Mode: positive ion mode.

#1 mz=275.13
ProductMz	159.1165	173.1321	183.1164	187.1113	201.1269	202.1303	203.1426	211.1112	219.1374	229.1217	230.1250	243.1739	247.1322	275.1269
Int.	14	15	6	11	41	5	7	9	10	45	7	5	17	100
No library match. No confident formula. Low-mass fragments fit 173.1321 C13H17+, 159.1165 C12H15+. Retention 37.6 min.

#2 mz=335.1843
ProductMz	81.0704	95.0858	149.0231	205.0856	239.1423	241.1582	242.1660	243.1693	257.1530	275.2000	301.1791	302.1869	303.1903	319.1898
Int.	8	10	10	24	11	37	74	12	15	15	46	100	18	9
Reads as calcium adduct ion (CaC17H31N2S+). Confidence 0.51. Retention 37.6 min.

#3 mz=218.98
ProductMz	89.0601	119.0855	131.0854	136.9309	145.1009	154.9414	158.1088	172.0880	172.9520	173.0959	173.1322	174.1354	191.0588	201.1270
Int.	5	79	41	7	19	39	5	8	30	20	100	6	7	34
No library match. No confident formula. Retention 37.6 min.

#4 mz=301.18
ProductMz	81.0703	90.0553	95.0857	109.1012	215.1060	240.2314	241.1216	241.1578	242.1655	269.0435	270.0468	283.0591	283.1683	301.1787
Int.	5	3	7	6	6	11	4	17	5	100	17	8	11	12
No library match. No confident formula. Low-mass fragments fit 109.1012 C8H13+, 95.0857 C7H11+. Retention 37.6 min.

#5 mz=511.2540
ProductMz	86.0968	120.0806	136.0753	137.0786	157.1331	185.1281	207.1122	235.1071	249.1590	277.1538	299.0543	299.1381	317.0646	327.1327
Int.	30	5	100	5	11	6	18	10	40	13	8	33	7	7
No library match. No confident formula. Low-mass fragments fit 157.1331 C8H17N2O+, 136.0753 C8H10NO+, 120.0806 C8H10N+, 86.0968 C5H12N+. Retention 37.6 min.

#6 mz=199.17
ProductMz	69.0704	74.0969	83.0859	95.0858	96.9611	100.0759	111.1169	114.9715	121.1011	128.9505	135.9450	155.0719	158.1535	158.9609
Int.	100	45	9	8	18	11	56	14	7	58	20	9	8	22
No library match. No confident formula. Low-mass fragments fit 111.1169 C8H15+, 95.0858 C7H11+. Retention 37.6 min.

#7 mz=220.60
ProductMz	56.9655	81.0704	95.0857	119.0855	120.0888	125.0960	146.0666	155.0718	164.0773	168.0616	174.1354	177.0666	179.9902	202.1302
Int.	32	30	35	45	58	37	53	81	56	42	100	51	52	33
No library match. No confident formula. Retention 37.6 min.

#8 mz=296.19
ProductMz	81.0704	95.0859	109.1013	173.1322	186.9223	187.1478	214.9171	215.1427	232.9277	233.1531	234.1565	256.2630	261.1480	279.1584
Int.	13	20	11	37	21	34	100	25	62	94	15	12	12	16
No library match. No confident formula. Low-mass fragments fit 173.1322 C13H17+, 109.1013 C8H13+, 95.0859 C7H11+. Retention 37.6 min.

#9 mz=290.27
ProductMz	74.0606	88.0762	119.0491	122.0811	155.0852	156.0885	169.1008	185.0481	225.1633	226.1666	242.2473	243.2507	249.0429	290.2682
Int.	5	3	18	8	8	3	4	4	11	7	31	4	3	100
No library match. No confident formula. Low-mass fragments fit 122.0811 C4H12NO3+. Retention 37.7 min.

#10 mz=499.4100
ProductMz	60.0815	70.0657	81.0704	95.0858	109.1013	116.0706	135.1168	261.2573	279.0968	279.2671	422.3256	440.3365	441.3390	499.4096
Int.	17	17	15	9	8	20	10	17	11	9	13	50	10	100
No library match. No confident formula. Low-mass fragments fit 135.1168 C10H15+, 116.0706 C5H10NO2+, 109.1013 C8H13+, 95.0858 C7H11+. Retention 37.7 min.

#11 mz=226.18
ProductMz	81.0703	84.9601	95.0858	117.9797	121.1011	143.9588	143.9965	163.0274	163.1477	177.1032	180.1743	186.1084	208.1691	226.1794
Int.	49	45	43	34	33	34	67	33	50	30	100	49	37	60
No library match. No confident formula. Low-mass fragments fit 163.1477 C12H19+, 95.0858 C7H11+. Retention 37.7 min.

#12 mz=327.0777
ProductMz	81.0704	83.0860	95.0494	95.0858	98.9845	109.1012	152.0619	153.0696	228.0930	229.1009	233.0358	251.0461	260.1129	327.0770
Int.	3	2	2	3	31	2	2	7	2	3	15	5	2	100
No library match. No confident formula. Low-mass fragments fit 109.1012 C8H13+, 95.0858 C7H11+, 95.0494 C6H7O+. Retention 37.7 min.

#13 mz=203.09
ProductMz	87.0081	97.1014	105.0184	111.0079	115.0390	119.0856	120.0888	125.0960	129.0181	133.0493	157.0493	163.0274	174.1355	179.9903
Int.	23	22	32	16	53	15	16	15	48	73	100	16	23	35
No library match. No confident formula. Low-mass fragments fit 157.0493 C7H9O4+, 133.0493 C5H9O4+, 129.0181 C5H5O4+, 125.0960 C8H13O+, 119.0856 C9H11+, 115.0390 C5H7O3+, 105.0184 C3H5O4+, 97.1014 C7H13+. Retention 37.7 min.

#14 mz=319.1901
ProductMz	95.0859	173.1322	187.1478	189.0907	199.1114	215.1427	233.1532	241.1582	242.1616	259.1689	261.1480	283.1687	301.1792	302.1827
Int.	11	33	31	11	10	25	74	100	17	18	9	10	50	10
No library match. No confident formula. Low-mass fragments fit 173.1322 C13H17+. Retention 37.7 min.

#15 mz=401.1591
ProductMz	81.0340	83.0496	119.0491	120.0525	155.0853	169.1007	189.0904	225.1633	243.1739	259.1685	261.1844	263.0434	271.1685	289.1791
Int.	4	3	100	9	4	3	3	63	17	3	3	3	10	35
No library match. No confident formula. Retention 37.7 min.

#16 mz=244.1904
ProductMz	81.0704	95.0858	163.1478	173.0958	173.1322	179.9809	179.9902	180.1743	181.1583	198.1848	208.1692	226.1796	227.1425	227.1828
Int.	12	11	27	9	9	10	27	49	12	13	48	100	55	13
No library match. No confident formula. Low-mass fragments fit 95.0858 C7H11+. Retention 37.7 min.

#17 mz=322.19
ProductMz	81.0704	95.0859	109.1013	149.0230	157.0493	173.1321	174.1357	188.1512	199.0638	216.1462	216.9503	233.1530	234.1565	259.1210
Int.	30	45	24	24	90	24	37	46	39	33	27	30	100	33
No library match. No confident formula. Low-mass fragments fit 173.1321 C13H17+, 109.1013 C8H13+. Retention 37.7 min.

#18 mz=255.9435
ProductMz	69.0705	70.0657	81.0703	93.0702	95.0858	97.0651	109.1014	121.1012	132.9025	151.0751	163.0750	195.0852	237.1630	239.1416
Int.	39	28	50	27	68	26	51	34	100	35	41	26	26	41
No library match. No confident formula. Retention 37.7 min.

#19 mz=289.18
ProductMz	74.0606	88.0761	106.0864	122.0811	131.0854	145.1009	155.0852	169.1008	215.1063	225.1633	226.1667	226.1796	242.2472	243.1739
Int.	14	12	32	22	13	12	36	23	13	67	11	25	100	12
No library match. No confident formula. Low-mass fragments fit 169.1008 C13H13+, 155.0852 C12H11+, 145.1009 C11H13+, 131.0854 C10H11+. Retention 37.7 min.

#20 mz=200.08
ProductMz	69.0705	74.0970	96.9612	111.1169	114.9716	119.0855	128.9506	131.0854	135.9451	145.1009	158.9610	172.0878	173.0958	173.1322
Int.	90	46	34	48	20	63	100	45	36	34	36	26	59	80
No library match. No confident formula. Low-mass fragments fit 145.1009 C11H13+, 131.0854 C10H11+. Retention 37.8 min.

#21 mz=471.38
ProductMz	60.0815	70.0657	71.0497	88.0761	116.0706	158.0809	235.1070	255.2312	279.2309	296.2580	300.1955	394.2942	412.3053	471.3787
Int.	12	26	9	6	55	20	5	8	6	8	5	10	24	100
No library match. No confident formula. Low-mass fragments fit 158.0809 C7H12NO3+, 116.0706 C5H10NO2+. Retention 37.8 min.

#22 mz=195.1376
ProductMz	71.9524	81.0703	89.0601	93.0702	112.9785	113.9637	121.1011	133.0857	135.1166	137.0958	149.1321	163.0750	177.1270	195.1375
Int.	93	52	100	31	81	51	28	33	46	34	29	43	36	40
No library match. No confident formula. Low-mass fragments fit 149.1321 C11H17+, 137.0958 C9H13O+, 135.1166 C10H15+, 93.0702 C7H9+, 89.0601 C4H9O2+. Retention 37.8 min.

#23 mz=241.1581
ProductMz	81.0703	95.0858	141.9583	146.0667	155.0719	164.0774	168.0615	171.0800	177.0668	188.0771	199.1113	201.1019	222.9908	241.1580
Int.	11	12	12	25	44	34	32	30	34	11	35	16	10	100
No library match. No confident formula. Low-mass fragments fit 95.0858 C7H11+. Retention 37.8 min.

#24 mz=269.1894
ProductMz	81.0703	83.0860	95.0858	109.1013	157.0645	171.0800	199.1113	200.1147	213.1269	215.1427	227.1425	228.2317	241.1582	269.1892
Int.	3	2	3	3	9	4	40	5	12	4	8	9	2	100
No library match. No confident formula. Low-mass fragments fit 109.1013 C8H13+, 95.0858 C7H11+. Retention 37.8 min.

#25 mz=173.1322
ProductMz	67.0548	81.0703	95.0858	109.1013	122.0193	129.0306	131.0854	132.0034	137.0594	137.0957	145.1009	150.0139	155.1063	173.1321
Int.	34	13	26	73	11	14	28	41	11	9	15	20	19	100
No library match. No confident formula. Low-mass fragments fit 145.1009 C11H13+, 131.0854 C10H11+, 109.1013 C8H13+, 95.0858 C7H11+. Retention 37.8 min.

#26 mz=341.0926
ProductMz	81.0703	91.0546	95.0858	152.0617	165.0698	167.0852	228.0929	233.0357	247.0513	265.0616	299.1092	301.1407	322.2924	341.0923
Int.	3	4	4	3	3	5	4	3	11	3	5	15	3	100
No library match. No confident formula. Low-mass fragments fit 165.0698 C13H9+, 95.0858 C7H11+. Retention 37.8 min.

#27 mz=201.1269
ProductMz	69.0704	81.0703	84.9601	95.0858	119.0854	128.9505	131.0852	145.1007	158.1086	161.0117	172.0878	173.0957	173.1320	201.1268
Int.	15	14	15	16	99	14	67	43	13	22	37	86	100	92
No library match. No confident formula. Low-mass fragments fit 173.1320 C13H17+, 145.1007 C11H13+, 131.0852 C10H11+, 119.0854 C9H11+, 95.0858 C7H11+. Retention 37.8 min.

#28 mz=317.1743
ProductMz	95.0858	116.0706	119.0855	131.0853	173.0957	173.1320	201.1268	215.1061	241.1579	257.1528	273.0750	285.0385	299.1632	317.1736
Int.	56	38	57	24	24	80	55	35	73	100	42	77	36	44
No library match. No confident formula. Low-mass fragments fit 173.1320 C13H17+, 131.0853 C10H11+, 119.0855 C9H11+, 116.0706 C5H10NO2+, 95.0858 C7H11+. Retention 37.9 min.

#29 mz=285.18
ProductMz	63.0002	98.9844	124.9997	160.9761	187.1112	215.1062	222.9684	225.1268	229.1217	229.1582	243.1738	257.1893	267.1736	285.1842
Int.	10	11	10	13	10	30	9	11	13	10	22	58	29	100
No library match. No confident formula. Retention 37.9 min.

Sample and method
Source: Aspergillus wentii
MS platform: Q Exactive
Project: FAC-MS A terreus
